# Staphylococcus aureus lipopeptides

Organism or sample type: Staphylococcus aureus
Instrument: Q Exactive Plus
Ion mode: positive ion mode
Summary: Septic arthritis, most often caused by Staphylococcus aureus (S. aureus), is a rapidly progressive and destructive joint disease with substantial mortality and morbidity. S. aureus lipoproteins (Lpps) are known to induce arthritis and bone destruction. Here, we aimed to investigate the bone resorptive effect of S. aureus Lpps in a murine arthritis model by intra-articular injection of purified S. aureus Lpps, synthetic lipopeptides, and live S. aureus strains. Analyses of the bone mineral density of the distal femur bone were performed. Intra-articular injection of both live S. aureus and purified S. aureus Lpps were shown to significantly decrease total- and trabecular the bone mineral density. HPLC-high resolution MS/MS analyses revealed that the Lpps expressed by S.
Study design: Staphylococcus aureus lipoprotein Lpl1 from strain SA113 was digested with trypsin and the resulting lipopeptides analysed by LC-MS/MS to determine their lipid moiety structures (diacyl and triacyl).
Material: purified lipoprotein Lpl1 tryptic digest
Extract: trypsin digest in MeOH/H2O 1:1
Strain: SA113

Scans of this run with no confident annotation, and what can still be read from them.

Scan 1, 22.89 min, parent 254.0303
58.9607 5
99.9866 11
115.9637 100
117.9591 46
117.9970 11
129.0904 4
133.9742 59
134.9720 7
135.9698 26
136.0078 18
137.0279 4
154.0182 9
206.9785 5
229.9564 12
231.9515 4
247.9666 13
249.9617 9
Likely inorganic or metal-containing ion. (p = 0.80)

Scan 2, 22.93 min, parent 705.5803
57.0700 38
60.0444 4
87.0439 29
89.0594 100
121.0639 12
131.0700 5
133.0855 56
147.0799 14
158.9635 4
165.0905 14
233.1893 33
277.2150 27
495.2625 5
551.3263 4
By mass alone: 133.0855 C6H13O3+, 89.0594 C4H9O2+, 57.0700 C4H9+. Possible markers: 133.0855 (polyethylene glycol unit), 89.0594 (polyethylene glycol unit).

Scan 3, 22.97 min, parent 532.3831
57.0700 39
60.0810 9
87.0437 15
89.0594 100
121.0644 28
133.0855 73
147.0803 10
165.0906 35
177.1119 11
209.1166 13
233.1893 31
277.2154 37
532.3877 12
Likely CC(C)(C)CC(C)(C)c1ccc(OCCOCCOCCOCCOCCOCCOCCO)cc1 (C28H50O8, [M+NH4]+). Likely class: Benzene and substituted derivatives. (p = 0.78).
Ranked candidates for C28H50O8 [M+NH4]+: CC(C)(C)CC(C)(C)c1ccc(OCCOCCOCCOCCOCCOCCOCCO)cc1 0.78; not listed 0.22

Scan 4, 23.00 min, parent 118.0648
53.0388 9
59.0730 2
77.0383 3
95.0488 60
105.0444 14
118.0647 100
Tentative composition C8H8N+.

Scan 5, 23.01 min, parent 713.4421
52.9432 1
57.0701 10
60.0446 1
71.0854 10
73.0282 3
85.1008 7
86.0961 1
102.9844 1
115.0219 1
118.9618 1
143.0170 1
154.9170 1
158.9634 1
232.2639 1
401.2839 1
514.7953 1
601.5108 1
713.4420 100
Likely Octoxynol-11, CC(C)(C)CC(C)(C)c1ccc(OCCOCCOCCOCCOCCOCCOCCOCCOCCOCCOCCO)cc1 (C36H66O12, [M+Na]+). Likely class: Benzene and substituted derivatives. Another ion of the same compound would help confirm this. (p = 0.71)

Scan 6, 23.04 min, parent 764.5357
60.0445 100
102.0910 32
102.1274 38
By mass alone: 102.1274 C6H16N+, 102.0910 C5H12NO+, 60.0445 C2H6NO+.

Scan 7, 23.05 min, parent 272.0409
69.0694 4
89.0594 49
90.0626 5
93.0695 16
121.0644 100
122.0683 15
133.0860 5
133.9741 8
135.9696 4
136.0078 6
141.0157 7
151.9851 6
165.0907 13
By mass alone: 121.0644 C8H9O+, 93.0695 C7H9+, 89.0594 C4H9O2+. Possible markers: 89.0594 (polyethylene glycol unit).

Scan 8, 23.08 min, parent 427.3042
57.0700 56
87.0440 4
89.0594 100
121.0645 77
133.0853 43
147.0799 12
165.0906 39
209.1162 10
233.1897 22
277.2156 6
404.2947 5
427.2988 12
Tentatively CC(C)(C)CC(C)(C)c1ccc(OCCOCCOCCOCCOCCO)cc1 or a related isomer (C24H42O6, [M+H]+). Likely class: Benzene and substituted derivatives. (p = 0.51).
Ranked candidates for C24H42O6 [M+H]+: CC(C)(C)CC(C)(C)c1ccc(OCCOCCOCCOCCOCCO)cc1 0.39; not listed 0.61

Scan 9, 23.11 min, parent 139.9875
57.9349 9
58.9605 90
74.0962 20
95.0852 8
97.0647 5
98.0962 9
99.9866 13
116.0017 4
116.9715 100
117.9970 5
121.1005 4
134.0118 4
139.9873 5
Unknown.

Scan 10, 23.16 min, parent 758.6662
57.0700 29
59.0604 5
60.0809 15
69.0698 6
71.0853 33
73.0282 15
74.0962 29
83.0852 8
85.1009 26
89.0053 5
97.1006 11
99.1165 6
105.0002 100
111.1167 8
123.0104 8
By mass alone: 74.0962 C4H12N+, 71.0853 C5H11+, 57.0700 C4H9+. Tentative formulas, best first: C45H92NO5S+ 0.21.

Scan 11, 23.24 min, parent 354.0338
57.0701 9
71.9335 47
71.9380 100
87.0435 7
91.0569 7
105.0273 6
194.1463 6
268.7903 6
By mass alone: 87.0435 C4H7O2+, 57.0701 C4H9+.

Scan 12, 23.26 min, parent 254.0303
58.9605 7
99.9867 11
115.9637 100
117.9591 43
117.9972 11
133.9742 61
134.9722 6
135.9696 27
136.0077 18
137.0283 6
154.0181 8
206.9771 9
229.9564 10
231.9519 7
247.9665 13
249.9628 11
Likely inorganic or metal-containing ion. (p = 0.80)

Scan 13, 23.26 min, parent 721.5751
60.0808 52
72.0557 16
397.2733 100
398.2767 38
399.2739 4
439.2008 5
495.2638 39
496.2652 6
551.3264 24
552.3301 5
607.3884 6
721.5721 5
By mass alone: 72.0557 C2H6N3+, 60.0808 C3H10N+.

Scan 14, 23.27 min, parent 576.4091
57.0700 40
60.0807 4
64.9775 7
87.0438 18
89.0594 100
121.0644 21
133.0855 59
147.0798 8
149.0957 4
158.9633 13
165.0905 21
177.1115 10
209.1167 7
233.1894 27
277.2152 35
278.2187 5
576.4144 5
Likely Anapoe-X-114, CC(C)(C)CC(C)(C)c1ccc(OCCOCCOCCOCCOCCOCCOCCOCCO)cc1 (C30H54O9, [M+NH4]+). Likely class: Benzene and substituted derivatives. (p = 0.72).
Ranked candidates for C30H54O9 [M+NH4]+: Anapoe-X-114, CC(C)(C)CC(C)(C)c1ccc(OCCOCCOCCOCCOCCOCCOCCOCCO)cc1 0.72; not listed 0.28

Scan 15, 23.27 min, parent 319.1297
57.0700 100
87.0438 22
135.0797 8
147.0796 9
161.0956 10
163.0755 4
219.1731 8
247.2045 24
By mass alone: 147.0796 C10H11O+, 87.0438 C4H7O2+, 57.0700 C4H9+. Tentative formulas, best first: C14H24O6P+ 0.60; C19H20NaO3+ 0.11; C15H24ClO5+ 0.10. If right, neutral C14H23O6P, [M+H]+.

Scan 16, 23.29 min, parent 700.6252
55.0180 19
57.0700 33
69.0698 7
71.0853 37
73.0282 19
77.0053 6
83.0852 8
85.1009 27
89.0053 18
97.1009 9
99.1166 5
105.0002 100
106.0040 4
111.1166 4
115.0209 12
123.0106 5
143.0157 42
Tentative composition C42H86NO4S+. (p = 0.52).
Ranked candidates for C42H82O4S [M+NH4]+: octadecyl 3-(3-octadecoxy-3-oxopropyl)sulfanylpropanoate, CCCCCCCCCCCCCCCCCCOC(=O)CCSCCC(=O)OCCCCCCCCCCCCCCCCCC 0.22; CC(C)CCCCCCCCCCCCCCCOC(=O)CCSCCC(=O)OCCCCCCCCCCCCCCCC(C)C 0.07; CCCCCCCCC(CCCCCCCC)COC(=O)CCSCCC(=O)OCC(CCCCCCCC)CCCCCCCC 0.05; CCCCCCCCCCC(CCCCCCCC)COC(=O)CCSCCC(=O)OCC(CCCCCC)CCCCCCCC 0.03; not listed 0.63

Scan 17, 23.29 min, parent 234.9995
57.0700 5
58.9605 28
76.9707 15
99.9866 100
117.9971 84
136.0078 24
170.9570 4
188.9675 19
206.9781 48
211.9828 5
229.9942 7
Likely inorganic or metal-containing ion. (p = 0.80)

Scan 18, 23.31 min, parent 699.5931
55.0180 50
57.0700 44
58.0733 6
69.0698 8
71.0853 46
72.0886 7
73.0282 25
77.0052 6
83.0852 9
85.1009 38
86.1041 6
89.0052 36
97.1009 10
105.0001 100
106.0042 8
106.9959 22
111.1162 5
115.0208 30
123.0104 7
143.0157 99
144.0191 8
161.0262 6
Tentative composition C42H83O5S+. A better scan would help confirm this. (p = 0.71).
Ranked candidates for C42H82O5S [M+H]+: octadecyl 3-(3-octadecoxy-3-oxopropyl)sulfinylpropanoate, CCCCCCCCCCCCCCCCCCOC(=O)CCS(=O)CCC(=O)OCCCCCCCCCCCCCCCCCC 0.17; not listed 0.83

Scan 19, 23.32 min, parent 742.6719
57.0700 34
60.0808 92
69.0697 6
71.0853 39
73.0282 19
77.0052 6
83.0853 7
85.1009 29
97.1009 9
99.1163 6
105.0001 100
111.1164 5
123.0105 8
By mass alone: 71.0853 C5H11+, 60.0808 C3H10N+, 57.0700 C4H9+. Tentative formulas, best first: C45H92NO4S+ 0.20.

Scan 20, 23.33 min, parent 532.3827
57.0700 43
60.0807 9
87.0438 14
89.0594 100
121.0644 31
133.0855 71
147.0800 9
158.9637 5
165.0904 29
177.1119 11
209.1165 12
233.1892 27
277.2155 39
Likely CC(C)(C)CC(C)(C)c1ccc(OCCOCCOCCOCCOCCOCCOCCO)cc1 (C28H50O8, [M+NH4]+). Likely class: Benzene and substituted derivatives. (p = 0.78).
Ranked candidates for C28H50O8 [M+NH4]+: CC(C)(C)CC(C)(C)c1ccc(OCCOCCOCCOCCOCCOCCOCCO)cc1 0.78; not listed 0.22

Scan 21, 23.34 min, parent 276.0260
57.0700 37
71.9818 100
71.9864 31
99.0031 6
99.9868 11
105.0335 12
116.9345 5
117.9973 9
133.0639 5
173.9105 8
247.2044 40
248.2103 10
By mass alone: 57.0700 C4H9+.

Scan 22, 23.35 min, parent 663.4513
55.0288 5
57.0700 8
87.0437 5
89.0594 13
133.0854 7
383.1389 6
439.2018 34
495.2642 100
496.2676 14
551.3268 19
Likely Tris(2,4-di-tert-butylphenyl)phosphate, CC(C)(C)c1ccc(OP(=O)(Oc2ccc(C(C)(C)C)cc2C(C)(C)C)Oc2ccc(C(C)(C)C)cc2C(C)(C)C)c(C(C)(C)C)c1 (C42H63O4P, [M+H]+). Likely class: Organic phosphoric acids and derivatives. (p = 0.80).
Ranked candidates for C42H63O4P [M+H]+: Tris(2,4-di-tert-butylphenyl)phosphate, CC(C)(C)c1ccc(OP(=O)(Oc2ccc(C(C)(C)C)cc2C(C)(C)C)Oc2ccc(C(C)(C)C)cc2C(C)(C)C)c(C(C)(C)C)c1 0.80; not listed 0.20
